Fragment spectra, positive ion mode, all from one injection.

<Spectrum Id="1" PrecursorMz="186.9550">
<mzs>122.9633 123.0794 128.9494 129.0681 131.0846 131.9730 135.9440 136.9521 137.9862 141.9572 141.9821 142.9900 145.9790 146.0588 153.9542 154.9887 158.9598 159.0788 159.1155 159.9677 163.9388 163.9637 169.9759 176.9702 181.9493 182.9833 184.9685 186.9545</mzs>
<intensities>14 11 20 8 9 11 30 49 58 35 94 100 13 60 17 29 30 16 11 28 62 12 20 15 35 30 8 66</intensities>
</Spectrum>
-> Likely inorganic or metal-containing ion. (p = 0.80). RT 6.6 min.

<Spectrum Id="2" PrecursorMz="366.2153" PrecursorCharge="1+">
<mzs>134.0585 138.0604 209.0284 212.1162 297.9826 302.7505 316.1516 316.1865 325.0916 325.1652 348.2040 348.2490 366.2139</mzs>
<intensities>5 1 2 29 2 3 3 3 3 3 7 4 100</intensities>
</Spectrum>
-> Best ion formula, uncertain: C22H28N3O2+. (p = 0.64). RT 6.6 min.
Peak formulas, by exact mass: 134.0585: C8H8NO+; 212.1162: C13H14N3+; 348.2040: C22H26N3O+ (H2O lost); 366.2139: precursor

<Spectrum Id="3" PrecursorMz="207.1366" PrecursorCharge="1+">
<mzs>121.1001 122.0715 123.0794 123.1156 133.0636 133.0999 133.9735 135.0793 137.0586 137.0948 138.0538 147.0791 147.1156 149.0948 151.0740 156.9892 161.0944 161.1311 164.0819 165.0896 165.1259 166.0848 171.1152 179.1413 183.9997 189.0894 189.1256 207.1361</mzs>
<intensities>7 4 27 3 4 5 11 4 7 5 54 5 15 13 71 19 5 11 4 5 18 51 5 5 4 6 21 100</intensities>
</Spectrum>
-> Ion formula C13H19O2+; adduct and structure open. This scan alone may not settle the call. (p = 0.98). RT 6.7 min.
Peak formulas, by exact mass: 121.1001: C9H13+ (C4H6O2 lost); 123.0794: C8H11O+ (C5H8O lost); 123.1156: C9H15+ (C4H4O2 lost); 133.0636: C9H9O+ (C4H10O lost); 133.0999: C10H13+ (C3H6O2 lost); 135.0793: C9H11O+ (C4H8O lost); 137.0586: C8H9O2+ (C5H10 lost); 137.0948: C9H13O+ (C4H6O lost); 147.0791: C10H11O+ (C3H8O lost); 147.1156: C11H15+ (C2H4O2 lost); 149.0948: C10H13O+ (C3H6O lost); 151.0740: C9H11O2+ (C4H8 lost); 161.0944: C11H13O+ (C2H6O lost); 161.1311: C12H17+ (CH2O2 lost); 165.0896: C10H13O2+ (C3H6 lost); 165.1259: C11H17O+ (C2H2O lost); 171.1152: C13H15+ (2 H2O lost); 179.1413: C12H19O+ (CO lost); 189.1256: C13H17O+ (H2O lost); 207.1361: precursor

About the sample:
Listed for the study as a whole: Synechococcus, environmental samples
Instrument: Orbitrap Fusion
Preparation in this study: Solid-phase extraction (PPL) of marine DOM; LC-MS/MS in positive mode on an Orbitrap Fusion.
Method: positive mode MS2, Orbitrap Fusion
Material: algal extract
Title: DOM Interlab-LCMS 2021 - lab20
Tags: DOM, Inter-Lab study
Repository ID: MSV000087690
